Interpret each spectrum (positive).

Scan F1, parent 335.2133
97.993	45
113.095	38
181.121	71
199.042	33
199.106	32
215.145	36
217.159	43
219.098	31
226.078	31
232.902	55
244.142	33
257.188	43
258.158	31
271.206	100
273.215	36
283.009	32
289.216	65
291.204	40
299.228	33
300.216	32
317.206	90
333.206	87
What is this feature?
Ion formula probably C20H29O4+. The selected precursor is its M+2 isotope peak. Eluted at 4.6 min.

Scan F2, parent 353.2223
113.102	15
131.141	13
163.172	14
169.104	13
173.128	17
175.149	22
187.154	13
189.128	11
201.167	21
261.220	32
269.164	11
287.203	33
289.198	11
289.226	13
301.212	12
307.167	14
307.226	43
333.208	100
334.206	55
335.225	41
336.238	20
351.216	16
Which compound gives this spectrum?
Ion formula probably C20H31O5+. The selected precursor is its M+2 isotope peak. Eluted at 4.6 min.

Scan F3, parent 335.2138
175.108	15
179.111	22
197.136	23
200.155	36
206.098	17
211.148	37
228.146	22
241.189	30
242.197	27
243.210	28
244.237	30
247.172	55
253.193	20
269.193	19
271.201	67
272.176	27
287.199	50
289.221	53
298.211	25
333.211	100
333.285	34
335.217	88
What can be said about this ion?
Ion formula probably C20H29O4+. The selected precursor is its M+2 isotope peak. Eluted at 4.6 min.

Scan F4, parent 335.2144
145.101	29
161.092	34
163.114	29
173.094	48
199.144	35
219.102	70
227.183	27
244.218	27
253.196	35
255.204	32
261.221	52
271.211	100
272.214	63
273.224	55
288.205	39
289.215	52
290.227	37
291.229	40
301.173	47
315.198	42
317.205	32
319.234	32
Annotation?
Ion formula probably C20H29O4+. The selected precursor is its M+2 isotope peak. Eluted at 4.7 min.

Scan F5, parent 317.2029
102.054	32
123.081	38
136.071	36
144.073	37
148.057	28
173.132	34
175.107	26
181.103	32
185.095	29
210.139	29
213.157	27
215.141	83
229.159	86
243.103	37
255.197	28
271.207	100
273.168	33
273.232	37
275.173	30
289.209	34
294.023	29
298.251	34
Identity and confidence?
Losses from the precursor: CO to 289.209. Fragments with one fitting formula: 102.054 C4H8NO2+. Eluted at 4.7 min.

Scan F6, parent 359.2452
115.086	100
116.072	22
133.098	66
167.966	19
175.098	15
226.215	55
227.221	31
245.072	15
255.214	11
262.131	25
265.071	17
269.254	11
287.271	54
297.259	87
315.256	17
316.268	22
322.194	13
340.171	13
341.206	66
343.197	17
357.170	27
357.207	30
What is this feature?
Losses from the precursor: CO2 to 315.256. Fragments with one fitting formula: 116.072 C5H10NO2+, 115.086 C5H11N2O+. Eluted at 4.7 min.

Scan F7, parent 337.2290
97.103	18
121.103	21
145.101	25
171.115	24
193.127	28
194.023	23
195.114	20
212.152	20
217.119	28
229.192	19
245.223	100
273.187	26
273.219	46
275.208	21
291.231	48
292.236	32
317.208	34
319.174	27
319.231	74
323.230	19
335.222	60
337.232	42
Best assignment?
Ion formula probably C20H31O4+. The selected precursor is its M+2 isotope peak. Eluted at 4.8 min.

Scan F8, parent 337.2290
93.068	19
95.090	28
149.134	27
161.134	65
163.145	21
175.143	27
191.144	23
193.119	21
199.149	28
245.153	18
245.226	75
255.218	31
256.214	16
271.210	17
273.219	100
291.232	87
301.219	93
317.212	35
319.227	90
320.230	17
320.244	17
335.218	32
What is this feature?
Ion formula probably C20H31O4+. The selected precursor is its M+2 isotope peak. Eluted at 4.8 min.

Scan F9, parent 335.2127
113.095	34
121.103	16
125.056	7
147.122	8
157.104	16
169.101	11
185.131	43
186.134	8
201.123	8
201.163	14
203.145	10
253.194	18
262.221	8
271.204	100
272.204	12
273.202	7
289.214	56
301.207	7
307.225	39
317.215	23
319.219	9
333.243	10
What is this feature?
Ion formula probably C20H29O4+. The selected precursor is its M+2 isotope peak. Eluted at 4.9 min.

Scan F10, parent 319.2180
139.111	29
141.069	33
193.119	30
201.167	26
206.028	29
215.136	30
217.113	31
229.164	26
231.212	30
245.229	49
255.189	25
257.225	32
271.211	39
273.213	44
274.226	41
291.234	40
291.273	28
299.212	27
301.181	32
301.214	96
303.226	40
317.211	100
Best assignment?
Losses from the precursor: HF to 299.212, CH2O2 to 273.213. Eluted at 4.9 min.

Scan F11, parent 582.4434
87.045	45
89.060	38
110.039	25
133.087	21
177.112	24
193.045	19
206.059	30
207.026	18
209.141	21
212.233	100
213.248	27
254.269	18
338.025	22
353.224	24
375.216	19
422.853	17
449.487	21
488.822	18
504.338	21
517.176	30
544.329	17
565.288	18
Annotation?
Fragments with one fitting formula: 89.060 C4H9O2+, 87.045 C4H7O2+. Eluted at 5.0 min.

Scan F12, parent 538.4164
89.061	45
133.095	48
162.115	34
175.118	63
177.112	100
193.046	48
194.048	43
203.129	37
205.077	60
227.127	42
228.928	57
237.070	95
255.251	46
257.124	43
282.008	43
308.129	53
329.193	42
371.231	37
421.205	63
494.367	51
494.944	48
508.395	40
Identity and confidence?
Fragments with one fitting formula: 133.095 C5H13N2O2+, 89.061 C4H9O2+. Eluted at 5.0 min.

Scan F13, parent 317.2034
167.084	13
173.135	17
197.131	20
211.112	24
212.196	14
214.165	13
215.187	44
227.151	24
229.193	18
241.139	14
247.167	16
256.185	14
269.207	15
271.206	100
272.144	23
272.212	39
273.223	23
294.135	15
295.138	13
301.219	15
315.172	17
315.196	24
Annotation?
Losses from the precursor: C2H7N to 272.144. Eluted at 5.0 min.

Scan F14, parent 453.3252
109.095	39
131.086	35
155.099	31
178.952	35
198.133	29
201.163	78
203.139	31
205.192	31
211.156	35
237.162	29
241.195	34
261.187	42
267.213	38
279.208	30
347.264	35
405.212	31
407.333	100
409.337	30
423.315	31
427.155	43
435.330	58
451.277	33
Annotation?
Losses from the precursor: CH2O to 423.315, CO2 to 409.337. Eluted at 5.0 min.

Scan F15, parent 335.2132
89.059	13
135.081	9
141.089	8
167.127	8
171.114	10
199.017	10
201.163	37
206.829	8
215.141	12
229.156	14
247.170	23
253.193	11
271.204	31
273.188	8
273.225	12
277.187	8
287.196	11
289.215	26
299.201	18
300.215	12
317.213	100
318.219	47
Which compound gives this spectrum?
Ion formula probably C20H29O4+. The selected precursor is its M+2 isotope peak. Eluted at 5.1 min.

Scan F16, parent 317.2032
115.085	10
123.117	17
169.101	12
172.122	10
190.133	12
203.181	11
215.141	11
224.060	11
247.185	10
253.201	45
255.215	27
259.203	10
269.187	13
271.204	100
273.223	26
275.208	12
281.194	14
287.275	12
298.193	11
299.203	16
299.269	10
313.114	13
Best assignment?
Ion formula probably C15H29N2O5+. A better scan would help confirm this. Eluted at 5.1 min.

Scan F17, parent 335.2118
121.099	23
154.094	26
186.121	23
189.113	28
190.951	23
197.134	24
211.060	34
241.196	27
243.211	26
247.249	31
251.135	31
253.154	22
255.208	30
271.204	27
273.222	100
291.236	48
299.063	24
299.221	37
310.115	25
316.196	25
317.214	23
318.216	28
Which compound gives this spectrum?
Ion formula probably C20H29O4+. The selected precursor is its M+2 isotope peak. Eluted at 5.1 min.

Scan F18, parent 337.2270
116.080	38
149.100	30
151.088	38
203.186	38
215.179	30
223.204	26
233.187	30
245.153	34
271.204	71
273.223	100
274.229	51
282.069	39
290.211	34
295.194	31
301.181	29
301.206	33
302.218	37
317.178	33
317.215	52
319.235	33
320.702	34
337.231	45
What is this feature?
Ion formula probably C20H31O4+. The selected precursor is its M+2 isotope peak. Eluted at 5.1 min.

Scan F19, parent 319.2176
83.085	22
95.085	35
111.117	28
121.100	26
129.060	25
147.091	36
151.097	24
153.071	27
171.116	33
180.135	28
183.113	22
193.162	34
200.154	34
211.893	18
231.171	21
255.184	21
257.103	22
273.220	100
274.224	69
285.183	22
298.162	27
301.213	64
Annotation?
Fragments with one fitting formula: 111.117 C8H15+, 83.085 C6H11+. Eluted at 5.3 min.

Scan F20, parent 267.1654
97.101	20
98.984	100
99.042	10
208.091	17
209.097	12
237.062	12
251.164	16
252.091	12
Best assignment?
Losses from the precursor: C3H9N to 208.091. Fragments with one fitting formula: 97.101 C7H13+. Eluted at 5.3 min.

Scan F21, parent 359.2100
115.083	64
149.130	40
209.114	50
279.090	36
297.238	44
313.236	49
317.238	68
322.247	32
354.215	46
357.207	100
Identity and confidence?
Ion formula probably C20H30NaO4+. The selected precursor is its M+2 isotope peak. Eluted at 5.3 min.

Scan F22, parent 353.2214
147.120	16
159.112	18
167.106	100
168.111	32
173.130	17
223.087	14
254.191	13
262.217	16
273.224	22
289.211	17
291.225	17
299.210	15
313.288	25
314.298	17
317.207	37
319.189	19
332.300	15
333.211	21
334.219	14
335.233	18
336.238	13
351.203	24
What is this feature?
Ion formula probably C22H29N2O2+. A better scan would help confirm this. Eluted at 5.3 min.

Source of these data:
Organism: Homo sapiens
Instrument: maXis
Preparation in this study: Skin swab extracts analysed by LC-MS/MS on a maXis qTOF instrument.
This injection: material: skin swab extract
Data set: skin swabs
Keywords: skin swabs, lesions
Accession: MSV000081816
